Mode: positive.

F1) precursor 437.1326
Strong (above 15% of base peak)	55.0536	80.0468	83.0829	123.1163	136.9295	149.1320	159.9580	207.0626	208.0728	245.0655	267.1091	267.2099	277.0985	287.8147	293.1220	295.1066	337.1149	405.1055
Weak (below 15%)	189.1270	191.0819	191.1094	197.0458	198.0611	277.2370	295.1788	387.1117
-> Ion C21H22N2NaO7+, likely [M+Na]+ of C21H22N2O7; structure open. This scan alone may not settle the call. Retention time: 5.4 min.
Annotated peaks: 405.1055: C20H18N2NaO6+ (loss of CH4O); 337.1149: C17H18N2NaO4+; 295.1066: C17H15N2O3+; 267.1091: C14H16N2NaO2+; 245.0655: C10H13O7+; 208.0728: C12H11NNaO+; 207.0626: C9H12NaO4+; 198.0611: C5H12NO7+; 189.1270: C13H17O+; 149.1320: C11H17+; 123.1163: C9H15+; 80.0468: C3H7NNa+; 55.0536: C4H7+

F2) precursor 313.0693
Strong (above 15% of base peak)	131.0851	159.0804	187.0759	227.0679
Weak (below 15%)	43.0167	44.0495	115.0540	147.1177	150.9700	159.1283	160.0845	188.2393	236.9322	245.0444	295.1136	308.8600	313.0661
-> Ion C15H14NaO6+, likely [M+Na]+ of C15H14O6; structure open. This scan alone may not settle the call. Retention time: 5.4 min.
Annotated peaks: 313.0661: precursor; 245.0444: C13H9O5+ (loss of C2H5NaO); 227.0679: C12H12NaO3+ (loss of C3H2O3); 159.0804: C11H11O+; 131.0851: C10H11+; 115.0540: C9H7+
Chance of each structure for C15H14O6 [M+Na]+: Plumericin, CC=C1C(=O)OC23C=CC4C(C(=O)OC)=COC(OC12)C43 0.16; not listed 0.84

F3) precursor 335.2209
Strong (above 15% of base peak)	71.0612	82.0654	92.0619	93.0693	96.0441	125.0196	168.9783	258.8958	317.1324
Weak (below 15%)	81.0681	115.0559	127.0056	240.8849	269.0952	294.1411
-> By mass alone: 96.0441 C5H6NO+, 93.0693 C7H9+, 82.0654 C5H8N+. No formula scored well. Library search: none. Retention time: 5.3 min.

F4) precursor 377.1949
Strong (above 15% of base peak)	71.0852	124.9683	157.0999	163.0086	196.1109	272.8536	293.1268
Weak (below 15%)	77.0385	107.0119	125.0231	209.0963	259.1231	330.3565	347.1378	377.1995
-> By mass alone: 157.0999 C12H13+, 125.0231 C6H5O3+, 71.0852 C5H11+. No formula scored well. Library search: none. Retention time: 5.3 min.

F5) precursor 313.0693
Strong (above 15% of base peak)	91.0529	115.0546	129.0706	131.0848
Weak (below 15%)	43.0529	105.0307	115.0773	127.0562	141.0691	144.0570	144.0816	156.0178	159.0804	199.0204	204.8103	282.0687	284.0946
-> Ion C15H14NaO6+, likely [M+Na]+ of C15H14O6; structure open. This scan alone may not settle the call. Retention time: 5.4 min.
Annotated peaks: 159.0804: C11H11O+; 144.0570: C10H8O+•; 141.0691: C11H9+; 131.0848: C10H11+; 115.0546: C9H7+; 105.0307: C5H6NaO+
Chance of each structure for C15H14O6 [M+Na]+: Plumericin, CC=C1C(=O)OC23C=CC4C(C(=O)OC)=COC(OC12)C43 0.16; not listed 0.84

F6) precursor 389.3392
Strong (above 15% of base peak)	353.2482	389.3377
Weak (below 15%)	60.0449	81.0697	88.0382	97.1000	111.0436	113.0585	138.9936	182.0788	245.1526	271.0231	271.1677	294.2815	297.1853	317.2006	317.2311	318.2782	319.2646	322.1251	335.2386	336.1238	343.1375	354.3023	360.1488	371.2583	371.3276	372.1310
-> Best ion formula, uncertain: C21H45N2O4+. This scan alone may not settle the call. Retention time: 5.4 min.

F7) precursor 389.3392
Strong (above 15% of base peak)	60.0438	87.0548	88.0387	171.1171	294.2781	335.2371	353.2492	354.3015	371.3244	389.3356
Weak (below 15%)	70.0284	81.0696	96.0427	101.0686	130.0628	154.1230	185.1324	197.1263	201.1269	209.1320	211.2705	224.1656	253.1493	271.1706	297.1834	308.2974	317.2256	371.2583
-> Best ion formula, uncertain: C21H45N2O4+. Retention time: 5.4 min.
Annotated peaks: 389.3356: precursor; 371.3244: C21H43N2O3+ (loss of H2O); 294.2781: C19H36NO+ (loss of C2H9NO3); 201.1269: C14H17O+; 185.1324: C14H17+; 171.1171: C13H15+; 154.1230: C9H16NO+; 88.0387: C3H6NO2+; 87.0548: C3H7N2O+; 81.0696: C6H9+; 70.0284: C3H4NO+; 60.0438: C2H6NO+
Chance of each structure for C21H41NO4 [M+NH4]+: Ser-C18:0, CCCCCCCCCCCCCCCCCC(=O)NC(CO)C(=O)O 0.30; methyl 2-acetamido-3-hydroxyoctadecanoate, CCCCCCCCCCCCCCCC(O)C(NC(C)=O)C(=O)OC 0.05; not listed 0.65

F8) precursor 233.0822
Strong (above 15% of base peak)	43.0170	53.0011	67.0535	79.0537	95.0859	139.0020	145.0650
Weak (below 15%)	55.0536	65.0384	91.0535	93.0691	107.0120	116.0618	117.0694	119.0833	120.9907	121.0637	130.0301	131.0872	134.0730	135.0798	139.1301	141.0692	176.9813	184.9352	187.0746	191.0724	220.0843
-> Best ion formula, uncertain: C13H13O4+. Retention time: 5.4 min.
Annotated peaks: 187.0746: C12H11O2+ (loss of CH2O2); 145.0650: C10H9O+ (loss of C3H4O3); 135.0798: C9H11O+ (loss of C4H2O3); 121.0637: C8H9O+; 117.0694: C9H9+; 91.0535: C7H7+; 79.0537: C6H7+; 67.0535: C5H7+; 65.0384: C5H5+; 55.0536: C4H7+; 53.0011: C3HO+; 43.0170: C2H3O+

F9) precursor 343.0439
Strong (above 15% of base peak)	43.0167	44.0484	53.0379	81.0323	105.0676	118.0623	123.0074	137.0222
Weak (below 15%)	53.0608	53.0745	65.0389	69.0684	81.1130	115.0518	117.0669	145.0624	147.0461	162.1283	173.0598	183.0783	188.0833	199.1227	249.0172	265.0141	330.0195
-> Ion C15H12NaO8+, likely [M+Na]+ of C15H12O8; structure open. This scan alone may not settle the call. Retention time: 5.4 min.
Annotated peaks: 137.0222: C7H5O3+; 81.0323: C5H5O+; 65.0389: C5H5+; 53.0379: C4H5+

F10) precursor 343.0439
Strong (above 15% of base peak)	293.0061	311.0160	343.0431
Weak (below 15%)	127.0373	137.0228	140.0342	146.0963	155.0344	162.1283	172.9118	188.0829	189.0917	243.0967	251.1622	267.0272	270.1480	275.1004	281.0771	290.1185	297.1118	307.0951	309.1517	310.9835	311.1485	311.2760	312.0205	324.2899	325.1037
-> Ion C15H12NaO8+, likely [M+Na]+ of C15H12O8; structure open. This scan alone may not settle the call. Retention time: 5.4 min.
Annotated peaks: 343.0431: precursor; 311.0160: C14H8NaO7+ (loss of CH4O); 188.0829: C12H12O2+•; 137.0228: C7H5O3+

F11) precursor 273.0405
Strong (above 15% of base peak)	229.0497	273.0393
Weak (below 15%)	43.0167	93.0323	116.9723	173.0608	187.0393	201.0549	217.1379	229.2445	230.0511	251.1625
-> Ion C14H9O6+, likely [M+H]+ of C14H8O6; structure open. This scan alone may not settle the call. Retention time: 5.4 min.
Annotated peaks: 273.0393: precursor; 229.0497: C13H9O4+ (loss of CO2); 201.0549: C12H9O3+ (loss of C2O3); 187.0393: C11H7O3+ (loss of C3H2O3)

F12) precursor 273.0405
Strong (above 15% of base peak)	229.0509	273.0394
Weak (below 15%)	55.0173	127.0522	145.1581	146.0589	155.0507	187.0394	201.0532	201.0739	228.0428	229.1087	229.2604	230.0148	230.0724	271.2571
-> The ion is C14H9O6+. This scan alone may not settle the call. Retention time: 5.5 min.

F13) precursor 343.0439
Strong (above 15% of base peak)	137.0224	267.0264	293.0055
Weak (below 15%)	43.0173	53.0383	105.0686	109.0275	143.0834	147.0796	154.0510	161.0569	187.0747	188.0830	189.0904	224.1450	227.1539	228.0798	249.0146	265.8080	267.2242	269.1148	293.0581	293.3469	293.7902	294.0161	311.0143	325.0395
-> Ion C15H12NaO8+, likely [M+Na]+ of C15H12O8; structure open. Retention time: 5.4 min.
Annotated peaks: 311.0143: C14H8NaO7+ (loss of CH4O); 137.0224: C7H5O3+; 109.0275: C6H5O2+; 53.0383: C4H5+; 43.0173: C2H3O+

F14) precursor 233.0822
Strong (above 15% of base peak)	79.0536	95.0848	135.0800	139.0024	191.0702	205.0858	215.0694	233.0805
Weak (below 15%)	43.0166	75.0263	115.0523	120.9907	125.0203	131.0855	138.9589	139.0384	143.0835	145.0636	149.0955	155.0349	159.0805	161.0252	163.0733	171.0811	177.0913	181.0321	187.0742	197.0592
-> Ion C13H13O4+, likely [M+H]+ of C13H12O4; structure open. Retention time: 5.3 min.
Annotated peaks: 233.0805: precursor; 215.0694: C13H11O3+ (loss of H2O); 205.0858: C12H13O3+ (loss of CO); 191.0702: C11H11O3+ (loss of C2H2O); 187.0742: C12H11O2+ (loss of CH2O2); 159.0805: C11H11O+ (loss of C2H2O3); 149.0955: C10H13O+ (loss of C3O3); 145.0636: C10H9O+ (loss of C3H4O3); 135.0800: C9H11O+ (loss of C4H2O3); 79.0536: C6H7+

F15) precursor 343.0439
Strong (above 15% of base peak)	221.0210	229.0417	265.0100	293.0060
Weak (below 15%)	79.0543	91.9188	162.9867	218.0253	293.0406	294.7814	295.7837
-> Ion C15H12NaO8+, likely [M+Na]+ of C15H12O8; structure open. This scan alone may not settle the call. Retention time: 5.3 min.
Annotated peaks: 79.0543: C6H7+

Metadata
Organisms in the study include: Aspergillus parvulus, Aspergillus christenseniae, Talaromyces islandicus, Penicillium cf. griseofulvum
MS platform: 6545 Q-TOF LC/MS
Dataset: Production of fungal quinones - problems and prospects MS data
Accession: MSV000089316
